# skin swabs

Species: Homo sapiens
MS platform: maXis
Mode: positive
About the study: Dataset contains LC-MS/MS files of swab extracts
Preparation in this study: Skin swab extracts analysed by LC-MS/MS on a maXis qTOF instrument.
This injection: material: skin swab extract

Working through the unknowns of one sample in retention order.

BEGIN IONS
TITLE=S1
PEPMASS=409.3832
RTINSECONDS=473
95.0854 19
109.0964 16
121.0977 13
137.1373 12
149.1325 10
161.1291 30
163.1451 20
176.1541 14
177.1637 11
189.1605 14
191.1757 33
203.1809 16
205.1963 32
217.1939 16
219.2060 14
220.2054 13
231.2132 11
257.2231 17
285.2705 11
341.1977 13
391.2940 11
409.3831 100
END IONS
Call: Tentative composition C30H49+.

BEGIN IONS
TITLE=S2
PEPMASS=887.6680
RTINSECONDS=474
101.0953 9 C6H13O+
115.1114 54 C7H15O+
117.0903 21 C6H13O2+
173.1532 100 C10H21O2+
174.1562 12
175.1337 7 C9H19O3+
231.1955 46 C13H27O3+
232.2002 11
233.1745 5 C12H25O4+
289.2387 26 C16H33O4+
290.2433 6
291.2172 5 C15H31O5+
347.2759 11
405.3228 6 C22H45O6+
463.3647 5 C25H51O7+
887.6619 24 C46H95O15+ precursor
END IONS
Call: Tentative composition C46H95O15+. Likely class: Organooxygen compounds. Estimated probability 0.64.
Candidates for C46H94O15 [M+H]+, with the chance of each: CCCCOCC(C)OCC(C)OCC(C)OCC(C)OCC(C)OCC(C)OCC(C)OCC(C)OCC(C)OCC(C)OCC(C)OCC(C)OCC(C)OCC(C)O, p=0.37 | CCCCOC(C)COC(C)COC(C)COC(C)COC(C)COC(C)COC(C)COC(C)COC(C)COC(C)COC(C)COC(C)COC(C)COC(C)CO, p=0.14 | not listed, p=0.49

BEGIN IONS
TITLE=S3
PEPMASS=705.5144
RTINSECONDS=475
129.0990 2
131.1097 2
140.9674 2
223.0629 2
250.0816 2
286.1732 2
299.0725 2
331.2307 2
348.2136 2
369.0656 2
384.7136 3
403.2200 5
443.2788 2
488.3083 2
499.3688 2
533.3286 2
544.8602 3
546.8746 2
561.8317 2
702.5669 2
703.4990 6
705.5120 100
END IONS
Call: Tentative composition C36H74NaO11+. Another ion of the same compound would help confirm this.

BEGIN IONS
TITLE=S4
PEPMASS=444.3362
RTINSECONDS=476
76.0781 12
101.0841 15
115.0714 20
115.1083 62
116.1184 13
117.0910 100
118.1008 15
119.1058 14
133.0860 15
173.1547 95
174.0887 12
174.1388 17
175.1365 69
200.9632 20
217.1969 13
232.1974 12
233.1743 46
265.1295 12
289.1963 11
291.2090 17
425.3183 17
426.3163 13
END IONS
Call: Low-mass fragments fit 119.1058 C6H15O2+, 116.1184 C5H14N3+.

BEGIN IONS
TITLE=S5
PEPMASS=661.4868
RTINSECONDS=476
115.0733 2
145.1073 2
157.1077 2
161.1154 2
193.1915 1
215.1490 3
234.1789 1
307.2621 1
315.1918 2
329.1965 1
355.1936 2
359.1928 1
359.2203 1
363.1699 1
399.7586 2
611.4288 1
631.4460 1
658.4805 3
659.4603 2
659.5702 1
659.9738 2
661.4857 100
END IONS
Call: Tentative composition C34H70NaO10+. Another ion of the same compound would help confirm this.

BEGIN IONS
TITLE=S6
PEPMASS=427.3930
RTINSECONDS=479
93.0709 14 C7H9+
95.0849 20 C7H11+
109.1024 11 C8H13+
121.1038 8
123.1143 9
135.1181 27 C10H15+
149.1327 16 C11H17+
191.1770 28 C14H23+
193.1852 8
203.1782 15 C15H23+
205.1967 20 C15H25+
207.1730 16 C14H23O+
215.1770 9 C16H23+
217.1929 11 C16H25+
219.2113 25 C16H27+
220.2180 16
233.2251 9 C17H29+ (loss of C13H22O)
261.2549 11 C19H33+ (loss of C11H18O)
409.3871 26 C30H49+ (loss of H2O)
410.3894 13
411.3810 10
427.3911 100 C30H51O+ precursor
END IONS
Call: Ion C30H51O+, likely [M+H]+ of C30H50O; structure open. Estimated probability 0.85.
Candidates for C30H50O [M+H]+, with the chance of each: beta-amyrin, CC1(C)CCC2(C)CCC3(C)C(=CCC4C5(C)CCC(O)C(C)(C)C5CCC43C)C2C1, p=0.36 | CC(C)C1=C2CCC3(C)C(CCC4C5(C)CCC(O)C(C)(C)C5CCC43C)C2(C)CC1, p=0.18 | Lup-12-en-3-ol, (3beta,18beta,19beta)-, CC(C)C1CCC2(C)CCC3(C)C(=CCC4C5(C)CCC(O)C(C)(C)C5CCC43C)C12, p=0.04 | not listed, p=0.42

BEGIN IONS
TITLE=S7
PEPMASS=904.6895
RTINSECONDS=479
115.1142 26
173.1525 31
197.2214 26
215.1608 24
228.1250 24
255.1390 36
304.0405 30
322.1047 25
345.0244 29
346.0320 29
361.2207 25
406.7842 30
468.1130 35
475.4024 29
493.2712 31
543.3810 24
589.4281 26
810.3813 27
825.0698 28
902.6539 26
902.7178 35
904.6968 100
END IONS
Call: Tentative composition C46H98NO15+. Another ion of the same compound would help confirm this.

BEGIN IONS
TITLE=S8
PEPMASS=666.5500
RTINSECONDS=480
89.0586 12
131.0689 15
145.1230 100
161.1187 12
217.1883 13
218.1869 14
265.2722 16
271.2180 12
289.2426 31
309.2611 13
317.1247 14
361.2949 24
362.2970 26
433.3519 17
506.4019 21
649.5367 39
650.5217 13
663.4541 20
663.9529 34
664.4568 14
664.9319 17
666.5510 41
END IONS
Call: Tentative composition C36H76NO9+. A better scan would help confirm this.

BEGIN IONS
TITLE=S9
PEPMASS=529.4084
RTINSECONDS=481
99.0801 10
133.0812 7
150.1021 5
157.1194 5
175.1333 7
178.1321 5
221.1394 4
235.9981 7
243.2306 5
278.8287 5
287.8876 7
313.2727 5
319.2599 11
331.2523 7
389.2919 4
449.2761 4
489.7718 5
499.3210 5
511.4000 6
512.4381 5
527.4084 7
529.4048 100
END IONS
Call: Ion formula C28H58NaO7+; adduct and structure open. Another ion of the same compound would help confirm this.

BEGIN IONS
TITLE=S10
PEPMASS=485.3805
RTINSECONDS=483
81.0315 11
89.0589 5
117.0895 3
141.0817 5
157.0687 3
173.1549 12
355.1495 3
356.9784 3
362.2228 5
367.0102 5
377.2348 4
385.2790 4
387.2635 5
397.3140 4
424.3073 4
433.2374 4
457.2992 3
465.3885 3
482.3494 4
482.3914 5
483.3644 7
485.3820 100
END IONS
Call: Ion formula C26H54NaO6+; adduct and structure open. Another ion of the same compound would help confirm this.

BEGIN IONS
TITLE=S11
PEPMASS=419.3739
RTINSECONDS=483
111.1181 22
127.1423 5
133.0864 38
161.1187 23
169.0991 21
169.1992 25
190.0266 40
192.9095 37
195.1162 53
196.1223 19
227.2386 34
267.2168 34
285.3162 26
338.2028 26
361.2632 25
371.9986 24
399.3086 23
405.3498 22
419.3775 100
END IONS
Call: Tentative composition C24H51O5+. A better scan would help confirm this.

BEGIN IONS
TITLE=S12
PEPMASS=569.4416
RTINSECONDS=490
85.0998 5 C6H13+
107.0495 5 C7H7O+
112.0846 4
127.1491 12 C9H19+
135.0819 13 C9H11O+
163.1124 7 C11H15O+
175.0795 4
175.1336 11 C9H19O3+
176.1163 4
189.1498 5 C10H21O3+
193.1171 5
216.0039 4
251.1693 5
261.2198 100 C18H29O+
262.2203 11
289.2050 5
304.2767 5
309.2086 5 C18H29O4+
319.2607 23 C21H35O2+
434.8210 5
569.4446 11 C33H61O7+ precursor
END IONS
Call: Tentative composition C33H61O7+. Estimated probability 0.56.
Candidates for C33H60O7 [M+H]+, with the chance of each: CCCCCCCCCc1ccc(OCC(C)OCC(C)OCC(C)OCC(C)OCC(C)OCC(C)O)cc1, p=0.32 | not listed, p=0.68

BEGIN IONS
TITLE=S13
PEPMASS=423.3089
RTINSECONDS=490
95.0845 46
109.1003 55
119.0843 25
137.1287 28
146.1136 20
164.1569 21
173.1308 37
177.1685 29
179.1797 34 C13H23+
189.1639 78 C14H21+
203.1828 35
205.1933 100
231.1802 45
273.2221 31
281.2374 23
283.2408 22 C21H31+ (loss of C2H13NaO5)
301.2452 19
313.2965 26
395.3636 51
407.3674 44
408.3878 22
423.3065 79 C23H44NaO5+ precursor
END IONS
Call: Tentative composition C23H44NaO5+.

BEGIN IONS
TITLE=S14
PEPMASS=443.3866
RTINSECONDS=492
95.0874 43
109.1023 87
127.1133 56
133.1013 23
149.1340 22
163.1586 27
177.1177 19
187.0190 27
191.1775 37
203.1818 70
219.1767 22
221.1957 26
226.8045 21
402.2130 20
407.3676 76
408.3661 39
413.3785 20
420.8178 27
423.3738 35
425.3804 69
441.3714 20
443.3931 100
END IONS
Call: Ion formula C30H51O2+; adduct and structure open.

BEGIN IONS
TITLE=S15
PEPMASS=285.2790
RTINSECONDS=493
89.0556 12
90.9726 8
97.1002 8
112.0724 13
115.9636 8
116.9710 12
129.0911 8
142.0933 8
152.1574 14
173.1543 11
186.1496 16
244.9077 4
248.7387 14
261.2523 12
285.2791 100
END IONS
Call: Tentative composition C18H37O2+. A better scan would help confirm this.

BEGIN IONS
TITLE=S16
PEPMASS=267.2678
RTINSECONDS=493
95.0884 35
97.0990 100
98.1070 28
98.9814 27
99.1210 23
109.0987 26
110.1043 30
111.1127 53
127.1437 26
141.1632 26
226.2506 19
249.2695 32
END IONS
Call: Tentative composition C18H35O+. Much of the strong signal is not assigned to this ion.

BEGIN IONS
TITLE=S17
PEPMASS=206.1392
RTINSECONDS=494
76.0746 4 C3H10NO+ (loss of C6H10O3)
102.0538 13 C4H8NO2+ (loss of C5H12O2)
104.0608 3
148.0735 3
152.1037 3
161.1305 5
163.0934 5
166.1002 5
170.1172 19 C9H16NO2+ (loss of 2 H2O)
188.1280 10 C9H18NO3+ (loss of H2O)
188.9778 3
206.1407 100 C9H20NO4+ precursor
END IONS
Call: [M+H]+ of C9H19NO4, probably Dexpanthenol, CC(C)(CO)C(O)C(=O)NCCCO. Likely class: Fatty Acyls. A better scan would help confirm this. Estimated probability 0.86.
Candidates for C9H19NO4 [M+H]+, with the chance of each: Dexpanthenol, CC(C)(CO)C(O)C(=O)NCCCO, p=0.86 | not listed, p=0.14

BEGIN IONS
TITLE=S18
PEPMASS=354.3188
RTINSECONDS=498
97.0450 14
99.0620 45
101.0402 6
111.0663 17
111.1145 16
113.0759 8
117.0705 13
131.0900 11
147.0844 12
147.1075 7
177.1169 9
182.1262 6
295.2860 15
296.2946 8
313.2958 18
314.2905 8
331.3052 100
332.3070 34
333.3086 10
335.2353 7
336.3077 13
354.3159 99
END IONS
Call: Mass differences fit H2O to 336.3077.

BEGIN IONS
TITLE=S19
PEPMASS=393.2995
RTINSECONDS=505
98.9855 13
113.1319 9 C8H17+
149.0234 100 C8H5O3+
150.0267 33
167.0342 47 C8H7O4+
173.1350 7
184.8943 6
210.8202 9
228.1220 6
228.2704 5
255.0662 6
279.1521 9
280.1621 5
289.1773 7
301.0390 6
329.3236 7
391.2032 6
391.3553 6
393.2997 38 C24H41O4+ precursor
END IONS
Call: Tentative composition C24H41O4+. A better scan would help confirm this. Estimated probability 0.71.

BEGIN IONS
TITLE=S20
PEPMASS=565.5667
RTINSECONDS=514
85.1001 3 C6H13+
117.0930 3
175.1361 4
176.1373 3
226.9502 3
228.1183 3
271.2728 3 C16H35N2O+
281.2974 22 C18H37N2+
282.2793 59 C18H36NO+
283.2814 14
299.3069 15 C18H39N2O+
309.3239 12 C20H41N2+
310.3098 75 C20H40NO+
311.3140 17
312.3192 3
327.3354 20 C20H43N2O+
328.3451 5
408.2728 3
548.5718 3
565.5662 100 C36H73N2O2+ precursor
END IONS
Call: [M+H]+ of C36H72N2O2; probably N-[2-(hexadecanoylamino)ethyl]octadecanamide, CCCCCCCCCCCCCCCCCC(=O)NCCNC(=O)CCCCCCCCCCCCCCC or a near isomer. Estimated probability 0.71.
Candidates for C36H72N2O2 [M+H]+, with the chance of each: N-[2-(hexadecanoylamino)ethyl]octadecanamide, CCCCCCCCCCCCCCCCCC(=O)NCCNC(=O)CCCCCCCCCCCCCCC, p=0.71 | not listed, p=0.29

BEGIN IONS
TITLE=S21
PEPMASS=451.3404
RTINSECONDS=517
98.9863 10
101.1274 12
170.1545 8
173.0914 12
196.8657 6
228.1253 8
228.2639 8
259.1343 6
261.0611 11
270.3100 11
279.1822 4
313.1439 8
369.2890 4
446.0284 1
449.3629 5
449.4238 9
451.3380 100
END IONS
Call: Tentative composition C25H48NaO5+. Another ion of the same compound would help confirm this.

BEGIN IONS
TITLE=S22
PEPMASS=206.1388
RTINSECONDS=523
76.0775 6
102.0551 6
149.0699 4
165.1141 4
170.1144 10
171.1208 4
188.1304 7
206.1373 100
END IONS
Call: Ion formula C9H20NO4+; adduct and structure open. A better scan would help confirm this.
